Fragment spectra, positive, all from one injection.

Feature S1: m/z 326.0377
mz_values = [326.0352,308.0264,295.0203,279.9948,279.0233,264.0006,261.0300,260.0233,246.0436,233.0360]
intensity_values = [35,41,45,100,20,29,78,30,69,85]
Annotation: Likely Urothion, CSc1c(C(O)CO)sc2nc3nc(N)[nH]c(=O)c3nc12 (C11H11N5O3S2, [M+H]+). RT 93 s.
Possible structures for C11H11N5O3S2 [M+H]+ (probability): 0.78 Urothion, CSc1c(C(O)CO)sc2nc3nc(N)[nH]c(=O)c3nc12 | 0.22 none of these
Fragment ions: m/z 233.0360 C9H7N5OS+• | m/z 246.0436 C10H8N5OS+ (loss of CH4O2S) | m/z 260.0233 C10H6N5O2S+ (loss of CH6OS) | m/z 261.0300 C10H7N5O2S+• | m/z 264.0006 C9H6N5OS2+ (piece *c1sc2nc3nc(N)[nH]c(=O)c3nc2c1SC) | m/z 279.0233 C10H9N5OS2+• | m/z 279.9948 C9H6N5O2S2+ (loss of C2H6O) | m/z 308.0264 C11H10N5O2S2+ (loss of H2O) | m/z 326.0352 C11H12N5O3S2+ (precursor)

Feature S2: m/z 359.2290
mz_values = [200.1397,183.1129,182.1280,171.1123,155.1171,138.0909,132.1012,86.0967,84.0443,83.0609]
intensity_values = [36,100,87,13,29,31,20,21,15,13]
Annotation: Tentatively Gln-Val-Leu, CC(C)CC(NC(=O)C(NC(=O)C(N)CCC(N)=O)C(C)C)C(=O)O or a related isomer (C16H30N4O5, [M+H]+). RT 138 s.
Possible structures for C16H30N4O5 [M+H]+ (probability): 0.37 Gln-Val-Leu, CC(C)CC(NC(=O)C(NC(=O)C(N)CCC(N)=O)C(C)C)C(=O)O | 0.11 Gln-Val-Ile, CCC(C)C(NC(=O)C(NC(=O)C(N)CCC(N)=O)C(C)C)C(=O)O | 0.52 none of these
Fragment ions: m/z 83.0609 C4H7N2+ | m/z 84.0443 C4H6NO+ | m/z 86.0967 C5H12N+ | m/z 132.1012 C6H14NO2+ | m/z 138.0909 C8H12NO+ | m/z 155.1171 C8H15N2O+ | m/z 171.1123 C8H15N2O2+ (loss of C8H16N2O3) | m/z 182.1280 C9H16N3O+ (loss of C7H15NO4) | m/z 183.1129 C9H15N2O2+ (loss of C7H16N2O3) | m/z 200.1397 C9H18N3O2+ (loss of C7H13NO3)

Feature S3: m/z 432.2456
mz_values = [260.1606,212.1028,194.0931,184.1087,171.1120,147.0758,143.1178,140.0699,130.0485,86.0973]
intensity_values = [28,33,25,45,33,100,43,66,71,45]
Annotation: Best ion formula, uncertain: C18H34N5O7+. RT 86 s.
Possible structures for C18H33N5O7 [M+H]+ (probability): 0.05 CC(C)CC(NC(=O)C(C)NC(=O)C(NC(=O)C(N)CCC(N)=O)C(C)O)C(=O)O (in silico) | 0.03 Ala-Leu-Thr-Gln, CC(C)CC(NC(=O)C(C)N)C(=O)NC(C(=O)NC(CCC(N)=O)C(=O)O)C(C)O | 0.03 CCC(C)C(NC(=O)C(C)NC(=O)C(NC(=O)C(N)CCC(N)=O)C(C)O)C(=O)O (in silico) | 0.89 none of these
Fragment ions: m/z 140.0699 C7H10NO2+ | m/z 143.1178 C7H15N2O+ | m/z 147.0758 C5H11N2O3+ | m/z 171.1120 C8H15N2O2+ | m/z 194.0931 C11H14O3+• | m/z 212.1028 C9H14N3O3+ | m/z 260.1606 C11H22N3O4+ (loss of C7H12N2O3)

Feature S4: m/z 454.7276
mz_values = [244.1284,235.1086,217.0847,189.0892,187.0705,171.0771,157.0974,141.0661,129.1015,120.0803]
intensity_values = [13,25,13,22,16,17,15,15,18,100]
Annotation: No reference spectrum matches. Formula: undetermined. By mass alone: 129.1015 C6H13N2O+. RT 109 s.

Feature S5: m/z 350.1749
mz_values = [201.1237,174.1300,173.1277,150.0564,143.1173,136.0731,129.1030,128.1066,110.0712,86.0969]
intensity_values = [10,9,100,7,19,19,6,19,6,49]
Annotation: Ion C14H28N3O5S+, likely [M+H]+ of C14H27N3O5S; structure open. RT 138 s.
Possible structures for C14H27N3O5S [M+H]+ (probability): 0.06 Ser-Leu-Met, CSCCC(NC(=O)C(CC(C)C)NC(=O)C(N)CO)C(=O)O | 0.05 Ser-Ile-Met, CCC(C)C(NC(=O)C(N)CO)C(=O)NC(CCSC)C(=O)O | 0.89 none of these
Fragment ions: m/z 86.0969 C5H12N+ | m/z 110.0712 C5H8N3+ | m/z 128.1066 C7H14NO+ | m/z 143.1173 C7H15N2O+ | m/z 173.1277 C8H17N2O2+ (loss of C6H11NO3S) | m/z 201.1237 C9H17N2O3+ (loss of C5H11NO2S)

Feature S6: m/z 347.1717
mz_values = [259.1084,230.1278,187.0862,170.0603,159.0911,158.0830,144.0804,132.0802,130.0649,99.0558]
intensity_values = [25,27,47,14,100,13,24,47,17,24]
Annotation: [M+H]+ of C17H22N4O4; probably CC(N)C(=O)NC(Cc1c[nH]c2ccccc12)C(=O)NC(C)C(=O)O or a near isomer. Likely class: Polypeptides. RT 125 s.
Possible structures for C17H22N4O4 [M+H]+ (probability): 0.78 CC(N)C(=O)NC(Cc1c[nH]c2ccccc12)C(=O)NC(C)C(=O)O | 0.22 none of these
Fragment ions: m/z 99.0558 C4H7N2O+ | m/z 130.0649 C9H8N+ | m/z 132.0802 C9H10N+ | m/z 144.0804 C10H10N+ | m/z 158.0830 C10H10N2+• | m/z 159.0911 C10H11N2+ (loss of C7H12N2O4) | m/z 170.0603 C11H8NO+ (loss of C6H15N3O3) | m/z 187.0862 C11H11N2O+ (loss of C6H12N2O3) | m/z 230.1278 C13H16N3O+ (loss of C4H7NO3)

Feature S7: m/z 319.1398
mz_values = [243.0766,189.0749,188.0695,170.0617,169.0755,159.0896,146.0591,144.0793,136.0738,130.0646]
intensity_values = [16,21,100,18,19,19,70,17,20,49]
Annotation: [M+H]+ of C15H18N4O4; probably Asn-Trp, NC(=O)CC(N)C(=O)NC(Cc1c[nH]c2ccccc12)C(=O)O or a near isomer. Likely class: Carboxylic acids and derivatives. RT 98 s.
Possible structures for C15H18N4O4 [M+H]+ (probability): 0.73 Asn-Trp, NC(=O)CC(N)C(=O)NC(Cc1c[nH]c2ccccc12)C(=O)O | 0.27 none of these
Fragment ions: m/z 130.0646 C9H8N+ (loss of C6H11N3O4) | m/z 136.0738 C6H8N4+• | m/z 146.0591 C9H8NO+ (loss of C6H11N3O3) | m/z 169.0755 C11H9N2+ (loss of C4H10N2O4) | m/z 188.0695 C11H10NO2+ (loss of C4H9N3O2) | m/z 243.0766 C13H11N2O3+ (loss of C2H8N2O)

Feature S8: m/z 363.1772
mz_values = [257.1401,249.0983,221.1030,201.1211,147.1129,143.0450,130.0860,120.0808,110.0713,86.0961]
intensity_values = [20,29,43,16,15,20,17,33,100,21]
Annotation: [M+H]+ of C16H22N6O4; probably Thyrotropin releasing hormone, NC(=O)C1CCCN1C(=O)C(Cc1cnc[nH]1)NC(=O)C1CCC(=O)N1 or a near isomer. Likely class: Polypeptides. RT 144 s.
Possible structures (probability): 0.74 Thyrotropin releasing hormone, NC(=O)C1CCCN1C(=O)C(Cc1cnc[nH]1)NC(=O)C1CCC(=O)N1 as [M+H]+ | 0.03 NC(=O)CCC(N)C(=O)NC(Cc1cnc[nH]1)C(=O)N1CCCC1C(=O)O as [M+H-H2O]+ | 0.23 none of these
Fragment ions: m/z 86.0961 C5H12N+ | m/z 110.0713 C5H8N3+ | m/z 130.0860 C6H12NO2+ | m/z 143.0450 C5H7N2O3+ | m/z 147.1129 C6H15N2O2+ | m/z 221.1030 C10H13N4O2+ (loss of C6H10N2O2) | m/z 249.0983 C11H13N4O3+ (loss of C5H10N2O)

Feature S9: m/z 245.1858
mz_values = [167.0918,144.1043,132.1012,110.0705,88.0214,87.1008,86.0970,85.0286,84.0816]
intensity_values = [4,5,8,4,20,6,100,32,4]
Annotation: Tentatively Leucylleucine, CC(C)CC(N)C(=O)NC(CC(C)C)C(=O)O or a related isomer (C12H24N2O3, [M+H]+). Likely class: Carboxylic acids and derivatives. RT 115 s.
Possible structures for C12H24N2O3 [M+H]+ (probability): 0.54 Leucylleucine, CC(C)CC(N)C(=O)NC(CC(C)C)C(=O)O | 0.05 H-Leu-Ile-OH, CCC(C)C(NC(=O)C(N)CC(C)C)C(=O)O | 0.04 H-Ile-Leu-OH, CCC(C)C(N)C(=O)NC(CC(C)C)C(=O)O | 0.03 Isoleucylisoleucine, CCC(C)C(N)C(=O)NC(C(=O)O)C(C)CC | 0.34 none of these
Fragment ions: m/z 85.0286 C4H5O2+ (loss of C8H20N2O) | m/z 86.0970 C5H12N+ (loss of C7H13NO3) | m/z 132.1012 C6H14NO2+ (loss of C6H11NO)

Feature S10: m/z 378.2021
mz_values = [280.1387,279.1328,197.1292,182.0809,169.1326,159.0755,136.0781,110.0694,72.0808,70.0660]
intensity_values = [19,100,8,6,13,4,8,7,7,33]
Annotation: Tentatively Val-Pro-Tyr, CC(C)C(N)C(=O)N1CCCC1C(=O)NC(Cc1ccc(O)cc1)C(=O)O or a related isomer (C19H27N3O5, [M+H]+). Likely class: Carboxylic acids and derivatives. RT 133 s.
Possible structures for C19H27N3O5 [M+H]+ (probability): 0.66 Val-Pro-Tyr, CC(C)C(N)C(=O)N1CCCC1C(=O)NC(Cc1ccc(O)cc1)C(=O)O | 0.34 none of these
Fragment ions: m/z 72.0808 C4H10N+ | m/z 169.1326 C9H17N2O+ | m/z 182.0809 C9H12NO3+ (loss of C10H16N2O2) | m/z 279.1328 C14H19N2O4+ (loss of C5H9NO)

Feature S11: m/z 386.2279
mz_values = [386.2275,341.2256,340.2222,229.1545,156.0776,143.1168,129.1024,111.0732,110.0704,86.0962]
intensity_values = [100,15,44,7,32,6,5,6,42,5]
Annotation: Best ion formula, uncertain: C18H32N3O6+. Likely class: Carboxylic acids and derivatives. RT 117 s.
Fragment ions: m/z 86.0962 C5H12N+ | m/z 110.0704 C5H8N3+ | m/z 129.1024 C6H13N2O+ | m/z 143.1168 C7H15N2O+ | m/z 229.1545 C11H21N2O3+ (loss of C7H11NO3) | m/z 340.2222 C17H30N3O4+ (loss of CH2O2) | m/z 386.2275 C18H32N3O6+ (precursor)

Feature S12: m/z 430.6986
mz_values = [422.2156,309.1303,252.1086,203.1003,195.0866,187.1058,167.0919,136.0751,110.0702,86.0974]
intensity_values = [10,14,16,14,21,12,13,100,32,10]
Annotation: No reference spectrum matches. Formula: undetermined. By mass alone: 136.0751 C8H10NO+. RT 81 s.

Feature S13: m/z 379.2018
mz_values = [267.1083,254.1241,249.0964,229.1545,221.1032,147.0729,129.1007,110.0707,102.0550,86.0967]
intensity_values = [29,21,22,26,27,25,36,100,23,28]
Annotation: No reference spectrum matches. Formula: undetermined. By mass alone: 110.0707 C5H8N3+, 102.0550 C4H8NO2+, 86.0967 C5H12N+. RT 144 s.

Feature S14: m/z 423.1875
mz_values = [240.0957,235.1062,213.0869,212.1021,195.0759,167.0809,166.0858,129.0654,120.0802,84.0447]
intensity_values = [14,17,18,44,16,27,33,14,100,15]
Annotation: Ion C19H27N4O7+, likely [M+H]+ of C19H26N4O7; structure open. RT 97 s.
Possible structures for C19H26N4O7 [M+H]+ (probability): 0.15 Glu-Gln-Phe, NC(=O)CCC(NC(=O)C(N)CCC(=O)O)C(=O)NC(Cc1ccccc1)C(=O)O | 0.09 Gln-Glu-Phe, NC(=O)CCC(N)C(=O)NC(CCC(=O)O)C(=O)NC(Cc1ccccc1)C(=O)O | 0.76 none of these
Fragment ions: m/z 84.0447 C4H6NO+ | m/z 129.0654 C5H9N2O2+ | m/z 166.0858 C9H12NO2+ | m/z 167.0809 C8H11N2O2+ | m/z 195.0759 C9H11N2O3+ | m/z 212.1021 C9H14N3O3+ | m/z 213.0869 C9H13N2O4+ | m/z 235.1062 C12H15N2O3+ (loss of C7H12N2O4)

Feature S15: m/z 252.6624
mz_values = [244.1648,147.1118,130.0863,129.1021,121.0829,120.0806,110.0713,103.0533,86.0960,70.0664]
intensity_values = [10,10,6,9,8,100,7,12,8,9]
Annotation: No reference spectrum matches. Formula: undetermined. RT 140 s.

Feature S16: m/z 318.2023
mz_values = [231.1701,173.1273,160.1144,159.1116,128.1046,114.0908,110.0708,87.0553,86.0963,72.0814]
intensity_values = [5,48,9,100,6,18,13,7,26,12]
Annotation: Ion C14H28N3O5+, likely [M+H]+ of C14H27N3O5; structure open. Likely class: Carboxylic acids and derivatives. A better scan would help confirm this. RT 146 s.
Possible structures for C14H27N3O5 [M+H]+ (probability): 0.07 Ser-Val-Leu, CC(C)CC(NC(=O)C(NC(=O)C(N)CO)C(C)C)C(=O)O | 0.05 Ser-Val-Ile, CCC(C)C(NC(=O)C(NC(=O)C(N)CO)C(C)C)C(=O)O | 0.88 none of these
Fragment ions: m/z 72.0814 C4H10N+ | m/z 86.0963 C5H12N+ | m/z 87.0553 C3H7N2O+ | m/z 110.0708 C5H8N3+ | m/z 114.0908 C6H12NO+ | m/z 159.1116 C7H15N2O2+ (loss of C7H13NO3) | m/z 173.1273 C8H17N2O2+ (loss of C6H11NO3) | m/z 231.1701 C11H23N2O3+ (loss of C3H5NO2)

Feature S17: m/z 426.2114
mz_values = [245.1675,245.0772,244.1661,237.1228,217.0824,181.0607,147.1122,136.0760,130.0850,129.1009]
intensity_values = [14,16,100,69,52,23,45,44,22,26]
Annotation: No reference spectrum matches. Formula: undetermined. By mass alone: 147.1122 C6H15N2O2+, 136.0760 C8H10NO+. RT 148 s.

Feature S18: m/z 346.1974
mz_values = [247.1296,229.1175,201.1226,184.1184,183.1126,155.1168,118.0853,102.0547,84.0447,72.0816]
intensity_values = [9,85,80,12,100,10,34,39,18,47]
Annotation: Tentatively Glu-Val-Val, CC(C)C(NC(=O)C(NC(=O)C(N)CCC(=O)O)C(C)C)C(=O)O or a related isomer (C15H27N3O6, [M+H]+). Likely class: Polypeptides. RT 94 s.
Possible structures for C15H27N3O6 [M+H]+ (probability): 0.34 Glu-Val-Val, CC(C)C(NC(=O)C(NC(=O)C(N)CCC(=O)O)C(C)C)C(=O)O | 0.66 none of these
Fragment ions: m/z 84.0447 C4H6NO+ | m/z 102.0547 C4H8NO2+ | m/z 118.0853 C5H12NO2+ | m/z 155.1168 C8H15N2O+ (loss of C7H13NO5) | m/z 183.1126 C9H15N2O2+ (loss of C6H13NO4) | m/z 201.1226 C9H17N2O3+ (loss of C6H11NO3) | m/z 229.1175 C10H17N2O4+ (loss of C5H11NO2)

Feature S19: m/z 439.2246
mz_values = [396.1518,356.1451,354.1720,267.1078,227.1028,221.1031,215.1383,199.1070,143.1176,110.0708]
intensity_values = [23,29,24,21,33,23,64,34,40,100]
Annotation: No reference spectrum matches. Formula: undetermined. By mass alone: 143.1176 C7H15N2O+, 110.0708 C5H8N3+. RT 138 s.

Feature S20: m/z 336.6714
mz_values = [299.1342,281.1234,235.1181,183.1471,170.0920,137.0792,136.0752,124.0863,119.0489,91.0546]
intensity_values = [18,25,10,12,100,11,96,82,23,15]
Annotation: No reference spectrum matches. Formula: undetermined. By mass alone: 136.0752 C8H10NO+, 124.0863 C6H10N3+, 91.0546 C7H7+. RT 134 s.

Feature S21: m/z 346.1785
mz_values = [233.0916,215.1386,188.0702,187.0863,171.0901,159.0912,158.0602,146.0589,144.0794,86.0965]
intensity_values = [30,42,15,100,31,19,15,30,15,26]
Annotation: Ion C15H28N3O4S+, likely [M+H]+ of C15H27N3O4S; structure open. A better scan would help confirm this. RT 141 s.
Possible structures for C15H27N3O4S [M+H]+ (probability): 0.39 Met-Pro-Val, CSCCC(N)C(=O)N1CCCC1C(=O)NC(C(=O)O)C(C)C | 0.61 none of these
Fragment ions: m/z 86.0965 C5H12N+ | m/z 144.0794 C10H10N+ | m/z 146.0589 C9H8NO+ | m/z 158.0602 C10H8NO+ (loss of C5H20N2O3S) | m/z 159.0912 C10H11N2+ (loss of C5H17NO4S) | m/z 187.0863 C11H11N2O+ (loss of C4H17NO3S) | m/z 188.0702 C11H10NO2+ (loss of C4H18N2O2S) | m/z 215.1386 C10H19N2O3+ (loss of C5H9NOS)

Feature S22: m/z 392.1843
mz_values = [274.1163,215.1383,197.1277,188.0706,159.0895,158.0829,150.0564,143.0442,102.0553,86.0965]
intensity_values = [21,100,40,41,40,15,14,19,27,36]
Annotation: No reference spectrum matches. Formula: undetermined. By mass alone: 143.0442 C5H7N2O3+, 102.0553 C4H8NO2+, 86.0965 C5H12N+. RT 137 s.

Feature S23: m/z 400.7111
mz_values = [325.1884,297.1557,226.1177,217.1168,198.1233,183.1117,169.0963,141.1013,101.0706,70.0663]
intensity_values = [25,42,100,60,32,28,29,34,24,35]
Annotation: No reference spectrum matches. Formula: undetermined. By mass alone: 101.0706 C4H9N2O+. RT 151 s.

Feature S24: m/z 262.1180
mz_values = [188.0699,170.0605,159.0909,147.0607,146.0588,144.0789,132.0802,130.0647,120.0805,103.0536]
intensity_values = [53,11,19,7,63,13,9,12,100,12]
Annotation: [M+H]+ of C13H15N3O3; probably Glycyl-tryptophan, NCC(=O)NC(Cc1c[nH]c2ccccc12)C(=O)O or a near isomer. Likely class: Carboxylic acids and derivatives. RT 101 s.
Possible structures for C13H15N3O3 [M+H]+ (probability): 0.71 Glycyl-tryptophan, NCC(=O)NC(Cc1c[nH]c2ccccc12)C(=O)O | 0.29 none of these
Fragment ions: m/z 103.0536 C8H7+ (loss of C5H9N3O3) | m/z 130.0647 C9H8N+ (loss of C4H8N2O3) | m/z 132.0802 C9H10N+ (loss of C4H6N2O3) | m/z 146.0588 C9H8NO+ (loss of C4H8N2O2) | m/z 159.0909 C10H11N2+ (loss of C3H5NO3) | m/z 170.0605 C11H8NO+ (loss of C2H8N2O2) | m/z 188.0699 C11H10NO2+ (loss of C2H6N2O)

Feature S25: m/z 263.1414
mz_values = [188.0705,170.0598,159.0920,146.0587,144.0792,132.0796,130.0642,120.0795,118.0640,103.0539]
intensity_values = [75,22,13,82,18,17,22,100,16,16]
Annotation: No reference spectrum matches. Formula: undetermined. By mass alone: 103.0539 C8H7+. RT 100 s.

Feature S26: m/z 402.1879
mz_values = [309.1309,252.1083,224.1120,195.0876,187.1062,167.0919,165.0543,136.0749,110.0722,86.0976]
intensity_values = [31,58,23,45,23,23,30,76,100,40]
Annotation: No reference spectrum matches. Formula: undetermined. RT 100 s.

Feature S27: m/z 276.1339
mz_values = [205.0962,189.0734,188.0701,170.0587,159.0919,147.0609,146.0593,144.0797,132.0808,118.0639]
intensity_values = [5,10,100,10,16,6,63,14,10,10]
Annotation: [M+H]+ of C14H17N3O3; probably Alanyl-tryptophan, CC(N)C(=O)NC(Cc1c[nH]c2ccccc12)C(=O)O or a near isomer. RT 104 s.
Possible structures for C14H17N3O3 [M+H]+ (probability): 0.71 Alanyl-tryptophan, CC(N)C(=O)NC(Cc1c[nH]c2ccccc12)C(=O)O | 0.29 none of these
Fragment ions: m/z 118.0639 C8H8N+ (loss of C6H10N2O3) | m/z 132.0808 C9H10N+ (loss of C5H8N2O3) | m/z 144.0797 C10H10N+ (loss of C4H8N2O3) | m/z 146.0593 C9H8NO+ (loss of C5H10N2O2) | m/z 159.0919 C10H11N2+ (loss of C4H7NO3) | m/z 170.0587 C11H8NO+ (loss of C3H10N2O2) | m/z 188.0701 C11H10NO2+ (loss of C3H8N2O) | m/z 205.0962 C11H13N2O2+ (loss of C3H5NO)

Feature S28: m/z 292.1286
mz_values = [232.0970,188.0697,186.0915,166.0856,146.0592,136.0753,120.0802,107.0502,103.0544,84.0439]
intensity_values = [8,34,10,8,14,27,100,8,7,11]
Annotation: Ion formula C14H18N3O4+; adduct and structure open. Likely class: Carboxylic acids and derivatives. A better scan would help confirm this. RT 94 s.
Possible structures for C14H17N3O4 [M+H]+ (probability): 0.30 NC(CO)C(=O)NC(Cc1c[nH]c2ccccc12)C(=O)O | 0.03 Trp-Ser, NC(Cc1c[nH]c2ccccc12)C(=O)NC(CO)C(=O)O | 0.67 none of these
Fragment ions: m/z 84.0439 C4H6NO+ | m/z 103.0544 C8H7+ (loss of C6H11N3O4) | m/z 136.0753 C8H10NO+ (loss of C6H8N2O3) | m/z 146.0592 C9H8NO+ (loss of C5H10N2O3) | m/z 166.0856 C9H12NO2+ (loss of C5H6N2O2) | m/z 186.0915 C12H12NO+ (loss of C2H6N2O3) | m/z 188.0697 C11H10NO2+ (loss of C3H8N2O2) | m/z 232.0970 C13H14NO3+ (loss of CH4N2O)

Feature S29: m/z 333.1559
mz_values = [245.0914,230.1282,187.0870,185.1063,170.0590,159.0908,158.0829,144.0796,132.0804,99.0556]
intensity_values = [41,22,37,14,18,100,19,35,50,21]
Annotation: [M+H]+ of C16H20N4O4; probably CC(N)C(=O)NC(Cc1c[nH]c2ccccc12)C(=O)NCC(=O)O or a near isomer. Likely class: Polypeptides. RT 89 s.
Possible structures for C16H20N4O4 [M+H]+ (probability): 0.78 CC(N)C(=O)NC(Cc1c[nH]c2ccccc12)C(=O)NCC(=O)O | 0.22 none of these
Fragment ions: m/z 99.0556 C4H7N2O+ | m/z 132.0804 C9H10N+ | m/z 144.0796 C10H10N+ (loss of C6H11N3O4) | m/z 158.0829 C10H10N2+• | m/z 159.0908 C10H11N2+ (loss of C6H10N2O4) | m/z 170.0590 C11H8NO+ (loss of C5H13N3O3) | m/z 185.1063 C12H13N2+ (loss of C4H8N2O4) | m/z 187.0870 C11H11N2O+ (loss of C5H10N2O3) | m/z 230.1282 C13H16N3O+ (loss of C3H5NO3) | m/z 245.0914 C13H13N2O3+ (loss of C3H8N2O)

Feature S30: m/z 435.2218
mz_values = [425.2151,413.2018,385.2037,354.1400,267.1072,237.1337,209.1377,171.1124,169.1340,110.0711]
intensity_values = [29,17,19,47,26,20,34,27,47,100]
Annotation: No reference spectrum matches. Formula: undetermined. By mass alone: 171.1124 C8H15N2O2+, 110.0711 C5H8N3+. RT 125 s.

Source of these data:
Organism: Mus musculus
Acquired on: impact
Preparation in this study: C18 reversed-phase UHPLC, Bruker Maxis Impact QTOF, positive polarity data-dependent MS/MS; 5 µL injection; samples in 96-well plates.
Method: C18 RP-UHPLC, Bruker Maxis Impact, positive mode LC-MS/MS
Tags: GNPS, Metabolomics, mus musculus
Accession: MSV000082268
